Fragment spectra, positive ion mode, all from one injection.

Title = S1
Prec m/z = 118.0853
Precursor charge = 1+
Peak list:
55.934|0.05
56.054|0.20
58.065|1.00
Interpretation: Composition C5H12NO2+; not identified further. Estimated probability 0.92. tR 0.8 min.
Peaks:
58.065: C3H8N+

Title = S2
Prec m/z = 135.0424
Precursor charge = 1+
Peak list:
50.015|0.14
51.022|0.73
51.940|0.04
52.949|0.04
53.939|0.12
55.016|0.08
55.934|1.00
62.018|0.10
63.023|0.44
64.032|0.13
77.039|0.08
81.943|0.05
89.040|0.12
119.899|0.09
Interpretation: Best ion formula, uncertain: C8H7O2+. Estimated probability 0.51. tR 0.8 min.
Peaks:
51.022: C4H3+
55.016: C3H3O+
63.023: C5H3+
77.039: C6H5+

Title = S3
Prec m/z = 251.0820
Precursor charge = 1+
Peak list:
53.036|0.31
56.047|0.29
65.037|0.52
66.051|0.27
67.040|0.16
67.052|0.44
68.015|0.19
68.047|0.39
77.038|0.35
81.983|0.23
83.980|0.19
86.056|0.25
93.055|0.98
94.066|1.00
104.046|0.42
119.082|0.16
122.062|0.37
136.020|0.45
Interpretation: Small ions: 94.066 C6H8N+. Formula: undetermined. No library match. tR 0.8 min.

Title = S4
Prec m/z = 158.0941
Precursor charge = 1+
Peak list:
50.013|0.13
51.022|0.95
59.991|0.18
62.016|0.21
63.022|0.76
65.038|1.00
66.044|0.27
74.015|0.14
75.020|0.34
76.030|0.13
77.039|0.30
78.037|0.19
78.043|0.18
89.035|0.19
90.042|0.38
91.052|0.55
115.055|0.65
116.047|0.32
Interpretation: Precursor loses C3H6 to 116.047. Small ions: 77.039 C6H5+, 65.038 C5H5+. Formula: undetermined. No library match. tR 0.9 min.

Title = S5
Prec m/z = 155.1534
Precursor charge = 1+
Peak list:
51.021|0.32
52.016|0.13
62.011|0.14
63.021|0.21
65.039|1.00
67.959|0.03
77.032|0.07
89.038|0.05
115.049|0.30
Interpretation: Composition C9H19N2+; not identified further. This scan alone may not settle the call. Estimated probability 0.94. tR 1.0 min.
Peaks:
63.021: C5H3+
65.039: C5H5+

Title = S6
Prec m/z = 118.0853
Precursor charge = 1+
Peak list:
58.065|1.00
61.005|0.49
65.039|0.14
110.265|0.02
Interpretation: Composition C5H12NO2+; not identified further. Estimated probability 1.00. tR 1.0 min.
Peaks:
58.065: C3H8N+
65.039: C5H5+

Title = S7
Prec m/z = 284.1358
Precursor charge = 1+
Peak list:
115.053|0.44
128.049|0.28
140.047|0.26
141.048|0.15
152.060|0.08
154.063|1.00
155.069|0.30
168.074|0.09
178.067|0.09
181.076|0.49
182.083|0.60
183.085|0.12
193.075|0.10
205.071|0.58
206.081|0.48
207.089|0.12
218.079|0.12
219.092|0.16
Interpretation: C16H18N3O2+; most likely C16H17N3O2 as [M+H]+. No structure assigned. Likely class: Harmala alkaloids. Estimated probability 0.78. tR 1.0 min.
Peaks:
115.053: C9H7+
128.049: C9H6N+
154.063: C11H8N+
181.076: C12H9N2+
193.075: C13H9N2+
207.089: C14H11N2+
219.092: C15H11N2+

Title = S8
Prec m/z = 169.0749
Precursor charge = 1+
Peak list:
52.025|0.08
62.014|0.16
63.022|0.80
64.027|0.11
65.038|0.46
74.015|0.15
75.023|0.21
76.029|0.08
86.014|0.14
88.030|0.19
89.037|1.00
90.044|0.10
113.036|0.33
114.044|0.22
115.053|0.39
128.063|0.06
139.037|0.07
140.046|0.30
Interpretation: [M+H]+ of C11H8N2; best candidate, uncertain: Norharman, c1ccc2c(c1)[nH]c1cnccc12. Estimated probability 0.53. tR 1.0 min.
Peaks:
63.022: C5H3+
65.038: C5H5+
89.037: C7H5+
115.053: C9H7+
Possible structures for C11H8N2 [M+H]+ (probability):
Norharman, c1ccc2c(c1)[nH]c1cnccc12, p=0.53
C1=Cc2c[nH]c3cccc(c23)C=N1, p=0.04
something else, p=0.43

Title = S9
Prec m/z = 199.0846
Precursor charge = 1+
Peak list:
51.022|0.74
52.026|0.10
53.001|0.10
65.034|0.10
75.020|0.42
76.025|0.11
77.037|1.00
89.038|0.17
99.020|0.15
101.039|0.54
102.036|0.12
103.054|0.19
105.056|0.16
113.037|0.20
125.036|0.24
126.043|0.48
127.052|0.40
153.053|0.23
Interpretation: Best ion formula, uncertain: C12H11N2O+. Estimated probability 0.58. tR 1.0 min.
Peaks:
51.022: C4H3+
53.001: C3HO+
77.037: C6H5+
89.038: C7H5+
101.039: C8H5+
103.054: C8H7+
113.037: C9H5+

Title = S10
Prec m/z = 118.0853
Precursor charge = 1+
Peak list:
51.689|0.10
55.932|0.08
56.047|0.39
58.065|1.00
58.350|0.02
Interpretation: Composition C5H12NO2+; not identified further. Estimated probability 0.92. tR 1.0 min.
Peaks:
58.065: C3H8N+

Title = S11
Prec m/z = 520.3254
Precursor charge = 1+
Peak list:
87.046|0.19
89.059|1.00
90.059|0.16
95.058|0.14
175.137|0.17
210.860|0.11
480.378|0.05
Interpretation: [M+NH4]+ of C22H46O12, probably undecaethylene glycol, OCCOCCOCCOCCOCCOCCOCCOCCOCCOCCOCCO. This scan alone may not settle the call. Estimated probability 0.78. tR 1.1 min.
Peaks:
89.059: C4H9O2+ (*CCOCCO)
Possible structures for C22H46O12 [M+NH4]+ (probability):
undecaethylene glycol, OCCOCCOCCOCCOCCOCCOCCOCCOCCOCCOCCO, p=0.78
something else, p=0.22

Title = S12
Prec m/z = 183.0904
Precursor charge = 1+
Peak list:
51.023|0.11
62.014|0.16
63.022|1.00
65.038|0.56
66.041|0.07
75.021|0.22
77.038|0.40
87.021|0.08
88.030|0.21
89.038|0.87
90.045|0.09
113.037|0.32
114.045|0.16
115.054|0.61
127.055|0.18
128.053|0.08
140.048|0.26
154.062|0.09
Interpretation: [M+H]+ of C12H10N2; best candidate, uncertain: Harman, Cc1nccc2c1[nH]c1ccccc12. Estimated probability 0.54. tR 1.1 min.
Peaks:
51.023: C4H3+
63.022: C5H3+
65.038: C5H5+
77.038: C6H5+
89.038: C7H5+
113.037: C9H5+
115.054: C9H7+
127.055: C10H7+
140.048: C10H6N+
Possible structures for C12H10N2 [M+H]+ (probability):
Harman, Cc1nccc2c1[nH]c1ccccc12, p=0.54
Marinoquinoline A, Cc1nc2ccccc2c2cc[nH]c12, p=0.03
something else, p=0.43

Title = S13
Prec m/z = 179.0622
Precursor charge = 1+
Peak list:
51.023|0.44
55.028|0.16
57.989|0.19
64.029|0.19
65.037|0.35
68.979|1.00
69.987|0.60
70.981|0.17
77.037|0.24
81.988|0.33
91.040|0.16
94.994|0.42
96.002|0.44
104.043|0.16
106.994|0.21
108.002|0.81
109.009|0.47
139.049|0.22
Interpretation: [M+H]+ of C9H10N2S; best candidate, uncertain: N,N-dimethyl-1,3-benzothiazol-2-amine, CN(C)c1nc2ccccc2s1. Estimated probability 0.58. tR 1.2 min.
Peaks:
51.023: C4H3+
55.028: C2H3N2+
65.037: C5H5+
68.979: C3HS+
77.037: C6H5+
94.994: C5H3S+
109.009: C6H5S+
Possible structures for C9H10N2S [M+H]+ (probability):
N,N-dimethyl-1,3-benzothiazol-2-amine, CN(C)c1nc2ccccc2s1, p=0.58
something else, p=0.42

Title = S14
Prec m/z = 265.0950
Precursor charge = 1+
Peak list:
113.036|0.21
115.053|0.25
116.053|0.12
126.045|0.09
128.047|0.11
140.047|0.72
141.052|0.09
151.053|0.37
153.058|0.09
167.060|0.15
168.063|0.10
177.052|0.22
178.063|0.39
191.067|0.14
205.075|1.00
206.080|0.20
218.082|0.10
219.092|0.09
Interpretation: C16H13N2O2+; most likely C16H12N2O2 as [M+H]+. No structure assigned. Much of the strong signal is not assigned to this ion. tR 1.2 min.

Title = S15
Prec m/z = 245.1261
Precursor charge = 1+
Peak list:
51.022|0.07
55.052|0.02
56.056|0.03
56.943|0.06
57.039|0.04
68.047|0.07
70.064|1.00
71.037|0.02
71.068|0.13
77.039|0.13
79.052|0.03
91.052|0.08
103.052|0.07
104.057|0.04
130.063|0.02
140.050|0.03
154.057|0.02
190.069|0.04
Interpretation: [M+H]+ of C14H16N2O2; a weak lead is cyclo(L-Phe-D-Pro), O=C1NC(Cc2ccccc2)C(=O)N2CCCC12 or something close to it. Estimated probability 0.69. tR 1.3 min.
Peaks:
51.022: C4H3+
70.064: C4H8N+
77.039: C6H5+
103.052: C8H7+
Possible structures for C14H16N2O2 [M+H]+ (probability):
cyclo(L-Phe-D-Pro), O=C1NC(Cc2ccccc2)C(=O)N2CCCC12, p=0.69
something else, p=0.31

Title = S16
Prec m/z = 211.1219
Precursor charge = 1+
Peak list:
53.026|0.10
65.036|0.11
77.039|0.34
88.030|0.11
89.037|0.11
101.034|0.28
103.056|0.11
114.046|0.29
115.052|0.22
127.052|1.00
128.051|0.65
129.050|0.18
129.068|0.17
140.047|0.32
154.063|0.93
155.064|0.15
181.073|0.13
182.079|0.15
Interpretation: C14H15N2+; most likely C14H14N2 as [M+H]+. No structure assigned. This scan alone may not settle the call. Estimated probability 0.72. tR 1.3 min.
Peaks:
77.039: C6H5+
89.037: C7H5+
127.052: C10H7+
140.047: C10H6N+
154.063: C11H8N+

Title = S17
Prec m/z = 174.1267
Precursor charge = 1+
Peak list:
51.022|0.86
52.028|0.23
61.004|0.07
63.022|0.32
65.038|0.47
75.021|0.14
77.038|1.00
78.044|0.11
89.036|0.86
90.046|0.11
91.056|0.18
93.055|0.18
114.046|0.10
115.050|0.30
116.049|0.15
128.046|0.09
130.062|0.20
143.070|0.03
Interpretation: [M+H]+ of C12H15N; best candidate, uncertain: 2,2,4-Trimethyl-1,2-dihydroquinoline, CC1=CC(C)(C)Nc2ccccc21. Estimated probability 0.55. tR 1.3 min.
Peaks:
51.022: C4H3+
63.022: C5H3+
65.038: C5H5+
77.038: C6H5+
116.049: C8H6N+
Possible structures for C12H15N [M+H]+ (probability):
2,2,4-Trimethyl-1,2-dihydroquinoline, CC1=CC(C)(C)Nc2ccccc21, p=0.55
something else, p=0.45

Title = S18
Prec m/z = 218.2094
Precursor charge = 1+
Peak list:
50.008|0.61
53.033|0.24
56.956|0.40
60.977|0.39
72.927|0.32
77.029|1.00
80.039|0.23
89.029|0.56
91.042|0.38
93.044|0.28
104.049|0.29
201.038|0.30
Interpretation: Best ion formula, uncertain: C12H28NO2+. This scan alone may not settle the call. Much of the strong signal is not assigned to this ion. tR 1.4 min.

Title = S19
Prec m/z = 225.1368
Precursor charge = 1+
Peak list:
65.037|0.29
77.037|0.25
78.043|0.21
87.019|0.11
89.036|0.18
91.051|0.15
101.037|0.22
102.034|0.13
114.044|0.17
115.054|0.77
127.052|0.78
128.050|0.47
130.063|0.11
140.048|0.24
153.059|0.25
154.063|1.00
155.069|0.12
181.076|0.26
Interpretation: C15H17N2+; most likely C15H16N2 as [M+H]+. No structure assigned. Estimated probability 0.81. tR 1.4 min.
Peaks:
65.037: C5H5+
77.037: C6H5+
101.037: C8H5+
102.034: C7H4N+
115.054: C9H7+
128.050: C9H6N+
140.048: C10H6N+
154.063: C11H8N+
181.076: C12H9N2+
Possible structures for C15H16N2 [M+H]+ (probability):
1-butyl-9H-pyrido[3,4-b]indole, CCCCc1nccc2c1[nH]c1ccccc12, p=0.23
1-(2-methylpropyl)-9H-pyrido[3,4-b]indole, CC(C)Cc1nccc2c1[nH]c1ccccc12, p=0.17
something else, p=0.60

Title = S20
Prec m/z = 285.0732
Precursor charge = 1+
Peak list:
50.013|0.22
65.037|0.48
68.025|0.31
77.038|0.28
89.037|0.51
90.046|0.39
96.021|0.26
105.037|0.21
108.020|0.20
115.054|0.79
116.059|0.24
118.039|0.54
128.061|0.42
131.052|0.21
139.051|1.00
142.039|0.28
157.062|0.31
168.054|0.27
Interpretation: Composition C16H13O5+; not identified further. This scan alone may not settle the call. Much of the strong signal is not assigned to this ion. tR 1.5 min.

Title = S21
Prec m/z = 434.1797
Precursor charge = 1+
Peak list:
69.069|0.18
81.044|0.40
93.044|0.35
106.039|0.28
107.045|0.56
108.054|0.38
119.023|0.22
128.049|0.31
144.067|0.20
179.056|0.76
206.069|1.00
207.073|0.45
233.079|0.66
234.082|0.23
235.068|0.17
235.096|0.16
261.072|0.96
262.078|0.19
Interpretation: Small ions: 69.069 C5H9+. Formula: undetermined. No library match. tR 1.5 min.

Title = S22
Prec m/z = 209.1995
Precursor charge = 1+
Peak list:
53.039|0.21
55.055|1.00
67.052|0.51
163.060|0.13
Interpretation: Best ion formula, uncertain: C13H25N2+. Estimated probability 0.53. tR 1.5 min.
Peaks:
53.039: C4H5+
55.055: C4H7+

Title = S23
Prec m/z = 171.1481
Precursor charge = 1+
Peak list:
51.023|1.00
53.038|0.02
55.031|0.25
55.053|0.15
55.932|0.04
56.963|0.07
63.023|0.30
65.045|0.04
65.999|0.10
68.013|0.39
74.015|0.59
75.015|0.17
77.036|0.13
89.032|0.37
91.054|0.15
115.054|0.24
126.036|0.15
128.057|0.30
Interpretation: Best ion formula, uncertain: C9H19N2O+. This scan alone may not settle the call. tR 1.6 min.

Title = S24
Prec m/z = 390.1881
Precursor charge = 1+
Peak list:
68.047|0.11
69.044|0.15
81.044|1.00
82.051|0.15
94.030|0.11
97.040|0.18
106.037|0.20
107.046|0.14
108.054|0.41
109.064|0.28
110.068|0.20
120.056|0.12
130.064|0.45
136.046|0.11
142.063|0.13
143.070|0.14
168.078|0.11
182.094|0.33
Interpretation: [M+H]+ of C22H23N5O2, probably Roquefortine C, C=CC(C)(C)C12Cc3c(O)nc(Cc4c[nH]cn4)c(=O)n3C1Nc1ccccc12. Estimated probability 0.77. tR 1.6 min.
Peaks:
69.044: C3H5N2+
81.044: C4H5N2+ (*Cc1c[nH]cn1)
97.040: C4H5N2O+
108.054: C5H6N3+
109.064: C7H9O+
120.056: C6H6N3+
130.064: C9H8N+
182.094: C13H12N+
Possible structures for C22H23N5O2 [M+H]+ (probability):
Roquefortine C, C=CC(C)(C)C12Cc3c(O)nc(Cc4c[nH]cn4)c(=O)n3C1Nc1ccccc12, p=0.77
something else, p=0.23

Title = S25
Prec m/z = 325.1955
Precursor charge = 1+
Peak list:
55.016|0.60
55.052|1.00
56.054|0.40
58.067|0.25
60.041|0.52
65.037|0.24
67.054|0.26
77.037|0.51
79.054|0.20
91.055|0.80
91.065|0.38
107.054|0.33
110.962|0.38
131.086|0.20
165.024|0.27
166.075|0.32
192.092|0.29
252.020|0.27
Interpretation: Small ions: 131.086 C10H11+, 91.055 C7H7+. Formula: undetermined. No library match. tR 1.6 min.

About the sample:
Species: Antarctic bacteria
Mass spectrometer: Agilent QTOF
Medium: ISP4
Project: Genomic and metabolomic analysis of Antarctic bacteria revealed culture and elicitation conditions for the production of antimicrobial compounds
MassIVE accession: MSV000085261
